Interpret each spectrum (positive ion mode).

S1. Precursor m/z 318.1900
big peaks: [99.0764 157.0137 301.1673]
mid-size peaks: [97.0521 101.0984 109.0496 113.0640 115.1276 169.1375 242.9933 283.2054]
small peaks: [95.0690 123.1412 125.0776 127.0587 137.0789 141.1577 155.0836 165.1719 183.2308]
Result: Best ion formula, uncertain: C15H28NO6+. A better scan would help confirm this. RT 10.6 min.

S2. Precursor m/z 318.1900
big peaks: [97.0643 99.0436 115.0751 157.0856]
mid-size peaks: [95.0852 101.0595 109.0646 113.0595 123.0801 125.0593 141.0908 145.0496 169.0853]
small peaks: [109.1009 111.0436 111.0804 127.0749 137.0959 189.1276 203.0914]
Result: Likely formula C15H24O6 ([M+NH4]+, ion C15H28NO6+). RT 10.8 min.
Ranked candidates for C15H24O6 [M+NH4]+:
  CC=COC1C(C2COC(C)(C)O2)OC2OC(C)(C)OC21 (0.11)
  not listed (0.89)
Peaks:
  95.0852 C7H11+
  97.0643 C6H9O+
  99.0436 C5H7O2+
  101.0595 C5H9O2+
  109.0646 C7H9O+
  111.0436 C6H7O2+
  113.0595 C6H9O2+
  115.0751 C6H11O2+
  123.0801 C8H11O+
  125.0593 C7H9O2+
  137.0959 C9H13O+
  141.0908 C8H13O2+
  145.0496 C6H9O4+
  157.0856 C8H13O3+
  169.0853 C9H13O3+
  203.0914 C9H15O5+

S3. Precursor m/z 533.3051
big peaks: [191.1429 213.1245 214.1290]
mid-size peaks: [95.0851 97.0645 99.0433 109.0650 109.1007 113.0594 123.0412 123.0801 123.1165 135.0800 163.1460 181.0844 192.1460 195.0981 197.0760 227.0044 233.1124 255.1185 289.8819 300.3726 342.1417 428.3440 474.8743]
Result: Low-mass fragments fit 135.0800 C9H11O+, 123.1165 C9H15+, 123.0801 C8H11O+, 113.0594 C6H9O2+, 109.1007 C8H13+, 109.0650 C7H9O+, 97.0645 C6H9O+, 95.0851 C7H11+. No formula scored well. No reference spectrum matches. RT 10.8 min.

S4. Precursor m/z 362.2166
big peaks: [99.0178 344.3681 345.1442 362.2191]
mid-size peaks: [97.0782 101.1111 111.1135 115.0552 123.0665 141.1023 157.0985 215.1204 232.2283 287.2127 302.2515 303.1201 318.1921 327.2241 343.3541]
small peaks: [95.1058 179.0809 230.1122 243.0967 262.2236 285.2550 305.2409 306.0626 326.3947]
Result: Low-mass fragments fit 141.1023 C7H13N2O+, 123.0665 C5H7N4+. No formula scored well. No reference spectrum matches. RT 10.9 min.

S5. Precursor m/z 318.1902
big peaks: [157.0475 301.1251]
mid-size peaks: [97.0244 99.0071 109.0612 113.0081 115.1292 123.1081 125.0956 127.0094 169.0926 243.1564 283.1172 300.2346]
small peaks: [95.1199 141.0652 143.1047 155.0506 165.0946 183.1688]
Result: The ion is C15H28NO6+. A better scan would help confirm this. Some main peaks are unassigned, so the spectrum may be mixed. RT 10.9 min.

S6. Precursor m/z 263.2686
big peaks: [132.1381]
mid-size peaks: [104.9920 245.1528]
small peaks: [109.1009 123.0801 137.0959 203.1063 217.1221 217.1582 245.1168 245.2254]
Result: Best ion formula, uncertain: C14H35N2O2+. RT 11.0 min.
Peaks:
  132.1381 C7H18NO+

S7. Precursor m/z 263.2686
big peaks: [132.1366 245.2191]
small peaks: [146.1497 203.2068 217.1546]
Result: Best ion formula, uncertain: C14H35N2O2+. A better scan would help confirm this. Some main peaks are unassigned, so the spectrum may be mixed. RT 11.0 min.

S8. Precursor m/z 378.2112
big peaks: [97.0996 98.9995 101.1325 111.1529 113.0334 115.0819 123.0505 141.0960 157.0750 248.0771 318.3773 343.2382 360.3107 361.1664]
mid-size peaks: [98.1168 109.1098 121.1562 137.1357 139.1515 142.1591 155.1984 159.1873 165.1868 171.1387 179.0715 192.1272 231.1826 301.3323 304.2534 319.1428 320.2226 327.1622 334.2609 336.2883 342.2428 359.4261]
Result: Low-mass fragments fit 157.0750 C10H9N2+, 142.1591 C9H20N+, 101.1325 C7H17+. No formula scored well. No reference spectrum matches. RT 11.0 min.

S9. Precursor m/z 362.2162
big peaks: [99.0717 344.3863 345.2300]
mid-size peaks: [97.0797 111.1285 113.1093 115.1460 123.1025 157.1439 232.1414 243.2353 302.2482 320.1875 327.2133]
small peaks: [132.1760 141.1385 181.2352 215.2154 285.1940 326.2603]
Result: The ion is C17H32NO7+. A better scan would help confirm this. RT 11.1 min.

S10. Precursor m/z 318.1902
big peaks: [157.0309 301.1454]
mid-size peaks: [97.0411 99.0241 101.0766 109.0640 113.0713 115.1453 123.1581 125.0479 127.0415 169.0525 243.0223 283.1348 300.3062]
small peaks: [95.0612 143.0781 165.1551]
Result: The ion is C15H28NO6+. A better scan would help confirm this. Some main peaks are unassigned, so the spectrum may be mixed. RT 11.1 min.

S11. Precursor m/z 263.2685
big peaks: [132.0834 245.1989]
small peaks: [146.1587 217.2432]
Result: Best ion formula, uncertain: C14H35N2O2+. A better scan would help confirm this. Some main peaks are unassigned, so the spectrum may be mixed. RT 11.2 min.

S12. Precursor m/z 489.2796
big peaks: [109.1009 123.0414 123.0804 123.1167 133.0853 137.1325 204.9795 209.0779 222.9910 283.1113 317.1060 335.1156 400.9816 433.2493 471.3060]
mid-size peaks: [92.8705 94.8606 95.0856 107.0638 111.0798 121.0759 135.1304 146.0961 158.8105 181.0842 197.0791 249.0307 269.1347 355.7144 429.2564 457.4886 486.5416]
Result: Best ion formula, uncertain: C26H42NaO7+. A better scan would help confirm this. RT 11.2 min.

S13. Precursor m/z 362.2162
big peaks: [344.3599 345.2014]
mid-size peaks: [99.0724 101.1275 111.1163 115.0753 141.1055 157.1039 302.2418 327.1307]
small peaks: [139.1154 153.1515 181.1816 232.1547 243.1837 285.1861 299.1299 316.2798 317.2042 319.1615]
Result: The ion is C17H32NO7+. A better scan would help confirm this. RT 11.2 min.

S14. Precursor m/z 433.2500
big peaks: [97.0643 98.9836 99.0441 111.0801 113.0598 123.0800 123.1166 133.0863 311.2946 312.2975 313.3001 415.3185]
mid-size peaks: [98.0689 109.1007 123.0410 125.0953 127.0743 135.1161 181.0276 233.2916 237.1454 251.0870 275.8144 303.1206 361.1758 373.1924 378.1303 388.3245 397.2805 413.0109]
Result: Low-mass fragments fit 135.1161 C10H15+, 123.1166 C9H15+, 123.0800 C8H11O+, 113.0598 C6H9O2+, 111.0801 C7H11O+, 109.1007 C8H13+, 99.0441 C5H7O2+, 97.0643 C6H9O+. No formula scored well. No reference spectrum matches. RT 11.3 min.

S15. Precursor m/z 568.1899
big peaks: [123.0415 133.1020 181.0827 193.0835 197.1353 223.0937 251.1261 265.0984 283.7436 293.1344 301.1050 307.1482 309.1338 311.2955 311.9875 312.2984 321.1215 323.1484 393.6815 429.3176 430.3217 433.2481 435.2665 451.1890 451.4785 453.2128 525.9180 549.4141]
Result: Likely siloxane background ion. A better scan would help confirm this. RT 11.3 min.

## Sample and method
Organism: Homo sapiens
Mass spectrometer: LTQ Velos ETD
Study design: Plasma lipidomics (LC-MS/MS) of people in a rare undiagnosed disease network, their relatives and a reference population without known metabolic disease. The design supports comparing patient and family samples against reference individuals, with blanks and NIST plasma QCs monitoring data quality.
Sample: clinical group: reference population, no known metabolic disease; material: blood plasma; method: LC-MS/MS lipidomics positive mode
Dataset: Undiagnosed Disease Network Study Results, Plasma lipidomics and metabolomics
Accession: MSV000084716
